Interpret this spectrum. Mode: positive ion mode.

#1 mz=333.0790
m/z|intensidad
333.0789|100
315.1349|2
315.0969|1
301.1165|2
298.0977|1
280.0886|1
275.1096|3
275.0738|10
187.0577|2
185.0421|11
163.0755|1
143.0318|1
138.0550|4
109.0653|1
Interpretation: Ion formula probably C11H18NaO10+. (p = 0.61). It comes off at 2.1 min.
Annotated peaks: 109.0653 C7H9O+; 143.0318 C4H8NaO4+; 163.0755 C10H11O2+; 185.0421 C6H10NaO5+; 187.0577 C6H12NaO5+; 275.0738 C9H16NaO8+; 333.0789 C11H18NaO10+ (precursor)

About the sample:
Source given for the study: environmental samples
Mass spectrometer: Q Exactive
Sample metadata: material: seawater dissolved organic matter; method: C18 reverse phase, Q Exactive; depth (m): 11; setting: nearshore; extract: solid phase extraction (PPL), methanol elution
Study: DOM samples from Aruba 2019
Keywords: dissolved organic matter
MassIVE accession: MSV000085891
